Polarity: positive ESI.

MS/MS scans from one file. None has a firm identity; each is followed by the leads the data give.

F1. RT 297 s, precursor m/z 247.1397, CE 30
STRONG: [72.081 [C4H10N+] / 84.044 [C4H6NO+] / 100.076 [C5H10NO+] / 118.086 [C5H12NO2+] / 142.086 [C7H12NO2+] / 146.081 [C6H12NO3+] / 247.140 [precursor]]
MEDIUM: [60.081 [C3H10N+] / 86.096 [C5H12N+] / 130.050 [C5H8NO3+] / 184.097 / 188.092 [C8H14NO4+ loss of CH5N3] / 201.123 / 230.102]
WEAK: [70.065 [C4H8N+] / 83.049 [C5H7O+] / 84.081 [C5H10N+] / 116.071 [C5H10NO2+] / 130.123 [C7H16NO+] / 156.102 [C8H14NO2+ loss of CH5N3O2] / 170.081 [C8H12NO3+ loss of CH7N3O] / 175.119 [C6H15N4O2+ loss of C3H4O2]]
Interpretation: Best ion formula, uncertain: C9H19N4O4+. The call may need more than this one scan. (p = 0.71)

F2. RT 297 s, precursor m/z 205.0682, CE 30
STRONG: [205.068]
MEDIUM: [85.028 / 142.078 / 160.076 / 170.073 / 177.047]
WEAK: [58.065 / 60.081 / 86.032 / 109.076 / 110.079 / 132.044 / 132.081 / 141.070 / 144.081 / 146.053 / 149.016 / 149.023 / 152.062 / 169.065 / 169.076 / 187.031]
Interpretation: Best ion formula, uncertain: C6H14NaO6+. The call may need more than this one scan.

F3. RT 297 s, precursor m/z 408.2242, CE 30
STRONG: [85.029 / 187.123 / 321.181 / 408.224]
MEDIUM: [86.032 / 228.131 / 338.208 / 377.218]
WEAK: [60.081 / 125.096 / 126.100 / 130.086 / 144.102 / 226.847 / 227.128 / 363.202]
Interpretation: Neutral losses: CH3NO to 363.202. By mass alone: 130.086 C6H12NO2+, 125.096 C8H13O+, 85.029 C4H5O2+. Commonly read as 85.029 (the acylcarnitine marker), though other structures fit. No confident formula. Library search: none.

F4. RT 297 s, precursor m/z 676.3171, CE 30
STRONG: [226.850 / 257.190 [C18H25O+] / 303.195 [C19H27O3+] / 321.206 [C19H29O4+] / 497.239 [C25H37O10+]]
MEDIUM: [285.185 [C19H25O2+]]
Interpretation: Best ion formula, uncertain: C31H50NO15+. (p = 0.68)

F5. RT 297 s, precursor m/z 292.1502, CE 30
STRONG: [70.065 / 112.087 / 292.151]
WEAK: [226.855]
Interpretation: Neutral losses: C6H12O6 to 112.087. Tentative formulas, best first: C11H22N3O6+, score 0.68. Top candidate: [M+H]+ of C11H21N3O6. If C11H22N3O6+: fragment formulas: 112.087 C5H10N3+, 70.065 C4H8N+. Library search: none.

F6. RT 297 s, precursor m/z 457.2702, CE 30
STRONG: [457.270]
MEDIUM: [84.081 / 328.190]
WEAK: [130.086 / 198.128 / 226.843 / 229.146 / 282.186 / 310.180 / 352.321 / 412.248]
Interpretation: Neutral losses: CH3NO to 412.248. By mass alone: 130.086 C6H12NO2+, 84.081 C5H10N+. Commonly read as 84.081 (lysine or pipecolate immonium), though other structures fit. Tentative formulas, best first: C26H37N2O5+, score 0.28. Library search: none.

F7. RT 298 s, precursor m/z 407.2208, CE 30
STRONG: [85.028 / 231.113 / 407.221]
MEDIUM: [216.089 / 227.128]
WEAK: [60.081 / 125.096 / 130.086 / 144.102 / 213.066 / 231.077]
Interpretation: By mass alone: 125.096 C8H13O+, 85.028 C4H5O2+. Commonly read as 85.028 (the acylcarnitine marker), though other structures fit. No confident formula. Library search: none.

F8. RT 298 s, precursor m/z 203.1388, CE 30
STRONG: [70.065 [C4H8N+] / 71.060 [C3H7N2+] / 71.069 / 72.064 / 84.081 [C5H10N+] / 100.076 [C5H10NO+] / 157.076 / 203.139 [precursor]]
MEDIUM: [71.049 [C4H7O+] / 72.053 / 88.076 [C4H10NO+] / 89.079 / 125.071 [C6H9N2O+ loss of C3H10O2] / 130.065 / 140.071 [C7H10NO2+ loss of C2H9NO] / 140.107 [C8H14NO+ loss of CH5NO2] / 159.132 / 186.076]
WEAK: [46.065 [C2H8N+] / 72.057 / 112.076 [C6H10NO+ loss of C3H9NO2] / 116.071 [C5H10NO2+ loss of C4H9NO]]
Interpretation: Best ion formula, uncertain: C9H19N2O3+. (p = 0.76)
